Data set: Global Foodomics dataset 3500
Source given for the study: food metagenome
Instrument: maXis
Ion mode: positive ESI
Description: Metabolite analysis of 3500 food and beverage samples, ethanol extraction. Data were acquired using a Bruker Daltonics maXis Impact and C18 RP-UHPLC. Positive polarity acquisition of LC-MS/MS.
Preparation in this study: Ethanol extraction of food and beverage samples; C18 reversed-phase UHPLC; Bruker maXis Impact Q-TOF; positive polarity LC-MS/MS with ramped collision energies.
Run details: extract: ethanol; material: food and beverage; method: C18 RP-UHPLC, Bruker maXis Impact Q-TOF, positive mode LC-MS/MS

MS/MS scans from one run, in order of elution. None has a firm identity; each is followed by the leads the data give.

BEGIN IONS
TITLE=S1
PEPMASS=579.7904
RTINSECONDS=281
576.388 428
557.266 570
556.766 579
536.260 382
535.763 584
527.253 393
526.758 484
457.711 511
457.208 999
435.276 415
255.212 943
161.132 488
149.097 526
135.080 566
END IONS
By mass alone: 161.132 C12H17+.

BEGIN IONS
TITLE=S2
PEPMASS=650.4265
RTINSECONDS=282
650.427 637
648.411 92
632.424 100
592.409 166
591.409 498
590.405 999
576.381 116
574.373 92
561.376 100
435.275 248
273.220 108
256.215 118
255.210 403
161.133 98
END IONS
Best ion formula, uncertain: C36H60NO9+. (p = 0.59).
Peaks:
- 161.133 = C12H17+
- 255.210 = C19H27+
- 273.220 = C19H29O+
- 435.275 = C25H39O6+
- 561.376 = C33H53O7+ (loss of C3H7NO2)
- 574.373 = C33H52NO7+ (loss of C3H8O2)
- 590.405 = C34H56NO7+ (loss of C2H4O2)
- 650.427 = precursor

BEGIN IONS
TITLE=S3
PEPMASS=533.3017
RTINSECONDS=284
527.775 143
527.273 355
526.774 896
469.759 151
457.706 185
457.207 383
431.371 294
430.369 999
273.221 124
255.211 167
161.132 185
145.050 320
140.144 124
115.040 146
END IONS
By mass alone: 161.132 C12H17+.

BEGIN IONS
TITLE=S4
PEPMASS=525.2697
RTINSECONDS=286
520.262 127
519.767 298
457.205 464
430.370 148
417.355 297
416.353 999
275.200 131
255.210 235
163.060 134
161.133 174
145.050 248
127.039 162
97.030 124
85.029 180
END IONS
Best ion formula, uncertain: C27H41O10+. This ion alone may not settle the call.

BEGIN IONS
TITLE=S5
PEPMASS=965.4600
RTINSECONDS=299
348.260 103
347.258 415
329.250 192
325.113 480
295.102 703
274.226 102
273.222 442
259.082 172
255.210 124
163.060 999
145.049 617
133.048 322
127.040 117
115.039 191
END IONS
C45H73O22+; most likely C45H72O22 as [M+H]+. No structure assigned. (p = 0.88).
Peaks:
- 115.039 = C5H7O3+
- 127.040 = C6H7O3+
- 133.048 = C5H9O4+
- 145.049 = C6H9O4+
- 163.060 = C6H11O5+
- 255.210 = C19H27+
- 259.082 = C11H15O7+
- 273.222 = C19H29O+
- 295.102 = C11H19O9+
- 325.113 = C12H21O10+
- 347.258 = C22H35O3+

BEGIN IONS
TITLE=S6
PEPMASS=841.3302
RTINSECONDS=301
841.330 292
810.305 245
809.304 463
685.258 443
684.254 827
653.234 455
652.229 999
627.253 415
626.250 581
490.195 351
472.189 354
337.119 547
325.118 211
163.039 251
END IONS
Best ion formula, uncertain: C44H49N4O13+. (p = 0.50).
Peaks:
- 163.039 = C9H7O3+
- 325.118 = C18H17N2O4+
- 490.195 = C27H28N3O6+
- 626.250 = C35H36N3O8+
- 627.253 = C32H39N2O11+
- 652.229 = C36H34N3O9+ (loss of C8H15NO4)
- 684.254 = C37H38N3O10+ (loss of C7H11NO3)
- 685.258 = C34H41N2O13+ (loss of C10H8N2)
- 809.304 = C43H45N4O12+ (loss of CH4O)
- 841.330 = precursor

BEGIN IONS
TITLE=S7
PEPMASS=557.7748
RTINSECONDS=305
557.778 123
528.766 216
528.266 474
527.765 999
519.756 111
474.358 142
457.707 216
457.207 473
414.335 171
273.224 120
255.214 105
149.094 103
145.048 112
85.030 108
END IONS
Neutral losses: CH2O to 527.765.

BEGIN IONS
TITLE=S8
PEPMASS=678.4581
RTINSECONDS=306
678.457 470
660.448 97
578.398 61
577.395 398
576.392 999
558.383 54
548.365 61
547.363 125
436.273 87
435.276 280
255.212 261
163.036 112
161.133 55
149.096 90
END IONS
By mass alone: 161.133 C12H17+, 149.096 C10H13O+.

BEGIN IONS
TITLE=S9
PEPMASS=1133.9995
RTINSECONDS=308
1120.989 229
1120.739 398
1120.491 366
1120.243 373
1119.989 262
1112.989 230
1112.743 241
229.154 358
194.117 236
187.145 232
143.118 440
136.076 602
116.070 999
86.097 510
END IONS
By mass alone: 143.118 C7H15N2O+, 136.076 C8H10NO+, 116.070 C5H10NO2+. Often a marker: 136.076 (tyrosine immonium); isomers are possible.

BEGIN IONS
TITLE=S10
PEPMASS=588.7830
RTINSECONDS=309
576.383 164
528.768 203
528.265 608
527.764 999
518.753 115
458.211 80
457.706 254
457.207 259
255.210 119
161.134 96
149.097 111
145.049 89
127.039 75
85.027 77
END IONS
By mass alone: 127.039 C6H7O3+.

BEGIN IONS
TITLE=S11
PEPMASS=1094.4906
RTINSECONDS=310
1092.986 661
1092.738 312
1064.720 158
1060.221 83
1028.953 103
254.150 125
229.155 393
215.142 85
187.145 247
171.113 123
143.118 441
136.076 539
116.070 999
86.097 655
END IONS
By mass alone: 171.113 C8H15N2O2+, 143.118 C7H15N2O+, 136.076 C8H10NO+, 116.070 C5H10NO2+, 86.097 C5H12N+. Often a marker: 136.076 (tyrosine immonium), 86.097 (leucine or isoleucine immonium); isomers are possible.

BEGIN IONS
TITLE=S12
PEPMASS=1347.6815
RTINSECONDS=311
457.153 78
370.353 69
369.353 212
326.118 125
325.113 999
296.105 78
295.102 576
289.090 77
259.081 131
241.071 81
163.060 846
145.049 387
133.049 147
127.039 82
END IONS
By mass alone: 163.060 C6H11O5+, 127.039 C6H7O3+. Often a marker: 163.060 (hexose oxonium); isomers are possible.

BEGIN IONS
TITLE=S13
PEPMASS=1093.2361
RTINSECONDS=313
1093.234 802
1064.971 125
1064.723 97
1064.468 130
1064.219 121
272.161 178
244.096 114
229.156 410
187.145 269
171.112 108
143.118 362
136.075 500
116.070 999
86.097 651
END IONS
By mass alone: 143.118 C7H15N2O+, 116.070 C5H10NO2+, 86.097 C5H12N+. Often a marker: 86.097 (leucine or isoleucine immonium); isomers are possible.

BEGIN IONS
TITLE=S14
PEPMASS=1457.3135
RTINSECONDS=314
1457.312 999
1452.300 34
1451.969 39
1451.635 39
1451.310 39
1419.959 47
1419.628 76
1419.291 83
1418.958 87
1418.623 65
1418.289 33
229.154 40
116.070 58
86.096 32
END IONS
By mass alone: 116.070 C5H10NO2+, 86.096 C5H12N+. Often a marker: 86.096 (leucine or isoleucine immonium); isomers are possible.

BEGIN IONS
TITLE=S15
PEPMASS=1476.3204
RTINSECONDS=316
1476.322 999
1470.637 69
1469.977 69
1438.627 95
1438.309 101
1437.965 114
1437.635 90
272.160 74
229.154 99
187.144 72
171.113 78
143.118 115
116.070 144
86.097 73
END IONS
By mass alone: 171.113 C8H15N2O2+, 143.118 C7H15N2O+, 116.070 C5H10NO2+.

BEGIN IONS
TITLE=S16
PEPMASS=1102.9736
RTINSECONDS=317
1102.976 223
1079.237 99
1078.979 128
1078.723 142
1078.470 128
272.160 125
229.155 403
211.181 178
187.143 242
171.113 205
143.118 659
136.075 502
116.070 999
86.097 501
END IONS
By mass alone: 171.113 C8H15N2O2+, 143.118 C7H15N2O+, 136.075 C8H10NO+, 116.070 C5H10NO2+, 86.097 C5H12N+. Often a marker: 136.075 (tyrosine immonium), 86.097 (leucine or isoleucine immonium); isomers are possible.

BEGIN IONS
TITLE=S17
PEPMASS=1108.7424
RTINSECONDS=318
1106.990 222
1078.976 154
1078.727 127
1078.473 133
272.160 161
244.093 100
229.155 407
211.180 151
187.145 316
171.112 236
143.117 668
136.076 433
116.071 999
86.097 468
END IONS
By mass alone: 136.076 C8H10NO+, 116.071 C5H10NO2+, 86.097 C5H12N+. Often a marker: 136.076 (tyrosine immonium), 86.097 (leucine or isoleucine immonium); isomers are possible.

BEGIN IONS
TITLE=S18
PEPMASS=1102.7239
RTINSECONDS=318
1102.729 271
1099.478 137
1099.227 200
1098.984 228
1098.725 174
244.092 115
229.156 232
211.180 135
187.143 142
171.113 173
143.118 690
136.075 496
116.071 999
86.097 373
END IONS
By mass alone: 143.118 C7H15N2O+, 136.075 C8H10NO+, 116.071 C5H10NO2+. Often a marker: 136.075 (tyrosine immonium); isomers are possible.

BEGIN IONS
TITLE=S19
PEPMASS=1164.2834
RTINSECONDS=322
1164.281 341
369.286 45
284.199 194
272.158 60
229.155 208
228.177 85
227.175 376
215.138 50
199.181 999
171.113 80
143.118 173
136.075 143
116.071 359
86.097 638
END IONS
By mass alone: 171.113 C8H15N2O2+, 143.118 C7H15N2O+, 136.075 C8H10NO+, 116.071 C5H10NO2+, 86.097 C5H12N+. Often a marker: 86.097 (leucine or isoleucine immonium); isomers are possible.

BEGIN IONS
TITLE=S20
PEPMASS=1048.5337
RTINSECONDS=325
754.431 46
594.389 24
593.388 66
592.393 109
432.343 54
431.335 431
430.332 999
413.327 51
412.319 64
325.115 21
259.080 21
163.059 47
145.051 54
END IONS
Best ion formula, uncertain: C50H82NO22+. (p = 0.77).
Peaks:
- 412.319 = C27H42NO2+
- 413.327 = C24H45O5+
- 430.332 = C27H44NO3+
- 593.388 = C30H57O11+

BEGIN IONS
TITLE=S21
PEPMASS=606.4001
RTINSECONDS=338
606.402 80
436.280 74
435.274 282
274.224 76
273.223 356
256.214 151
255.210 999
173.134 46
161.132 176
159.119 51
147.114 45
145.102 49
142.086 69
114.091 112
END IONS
Best ion formula, uncertain: C34H56NO8+. (p = 0.76).
Peaks:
- 114.091 = C6H12NO+
- 142.086 = C7H12NO2+
- 145.102 = C11H13+
- 161.132 = C12H17+
- 255.210 = C19H27+
- 435.274 = C25H39O6+ (loss of C9H17NO2)
- 606.402 = precursor

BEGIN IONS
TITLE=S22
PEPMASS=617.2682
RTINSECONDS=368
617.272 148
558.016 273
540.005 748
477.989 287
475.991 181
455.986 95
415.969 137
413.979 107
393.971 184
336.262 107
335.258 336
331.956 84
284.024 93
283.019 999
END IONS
C27H47NaO12P+; most likely C27H47O12P as [M+Na]+. No structure assigned. Much of the strong signal is not assigned to this ion.

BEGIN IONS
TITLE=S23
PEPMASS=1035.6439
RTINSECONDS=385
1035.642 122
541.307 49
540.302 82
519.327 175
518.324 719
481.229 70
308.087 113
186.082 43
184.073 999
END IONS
C52H97N2O14P2+; most likely C26H48NO7P as [2M+H]+. No structure assigned. This ion alone may not settle the call. (p = 0.82).
Peaks:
- 184.073 = C5H15NO4P+
- 1035.642 = precursor

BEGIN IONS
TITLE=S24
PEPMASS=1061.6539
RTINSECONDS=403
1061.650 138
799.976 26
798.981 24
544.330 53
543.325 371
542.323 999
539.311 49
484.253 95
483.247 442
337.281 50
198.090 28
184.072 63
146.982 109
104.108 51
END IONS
Best ion formula, uncertain: C52H100N2NaO14P2+. Much of the strong signal is not assigned to this ion.

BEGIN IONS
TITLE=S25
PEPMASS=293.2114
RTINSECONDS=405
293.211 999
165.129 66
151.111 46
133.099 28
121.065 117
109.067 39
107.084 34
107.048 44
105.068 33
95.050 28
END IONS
Composition C18H29O3+; not identified further. This scan alone may not settle the call.

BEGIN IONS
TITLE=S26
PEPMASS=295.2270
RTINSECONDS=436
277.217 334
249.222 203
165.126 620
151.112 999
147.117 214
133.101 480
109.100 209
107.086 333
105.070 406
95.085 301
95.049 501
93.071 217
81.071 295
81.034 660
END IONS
A weak lead: FA 18:3;O, C18H30O3, [M+H]+. (p = 0.55).
Peaks:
- 81.034 = C5H5O+
- 81.071 = C6H9+
- 93.071 = C7H9+
- 95.049 = C6H7O+
- 95.085 = C7H11+
- 105.070 = C8H9+ (loss of C10H22O3)
- 107.086 = C8H11+ (loss of C10H20O3)
- 109.100 = C8H13+ (loss of C10H18O3)
- 133.101 = C10H13+ (loss of C8H18O3)
- 147.117 = C11H15+ (loss of C7H16O3)
- 151.112 = C10H15O+ (loss of C8H16O2)
- 165.126 = C11H17O+ (loss of C7H14O2)

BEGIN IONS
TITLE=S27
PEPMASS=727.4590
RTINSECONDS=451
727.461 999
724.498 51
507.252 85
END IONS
Best ion formula, uncertain: C37H68NaO12+. This ion alone may not settle the call.

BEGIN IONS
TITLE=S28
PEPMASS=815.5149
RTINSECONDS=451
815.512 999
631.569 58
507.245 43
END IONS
Best ion formula, uncertain: C41H76NaO14+. This ion alone may not settle the call.

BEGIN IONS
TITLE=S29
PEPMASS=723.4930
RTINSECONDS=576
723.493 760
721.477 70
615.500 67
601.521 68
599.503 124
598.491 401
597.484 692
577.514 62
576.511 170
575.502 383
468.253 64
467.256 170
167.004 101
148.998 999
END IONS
Tentatively CCCCCC=CCC=CCCCCCCCC(=O)OCC(COP(=O)(O)OCC)OC(=O)CCCCCCCCCCCCCCC or a related isomer (C39H73O8P, [M+Na]+). (p = 0.53).
Possible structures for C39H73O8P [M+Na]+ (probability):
- 1-palmitoyl-2-linoleoyl-glycero-3-phosphoethanol, CCCCCC=CCC=CCCCCCCCC(=O)OC(COC(=O)CCCCCCCCCCCCCCC)COP(=O)(O)OCC, p=30%
- CCCCCC=CCC=CCCCCCCCC(=O)OCC(COP(=O)(O)OCC)OC(=O)CCCCCCCCCCCCCCC, p=20%
- CCCCCC=CCC=CCCCCCCCC(=O)OC(COC(=O)C(C)CCCCCCCCCCCCC)COP(=O)(O)OCC, p=4%
- other, p=46%
Peaks:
- 148.998 = C2H7NaO4P+
- 598.491 = C37H67NaO4+•
- 599.503 = C37H68NaO4+ (loss of C2H5O4P)
- 615.500 = C39H67O5+ (loss of H6NaO3P)
- 723.493 = precursor
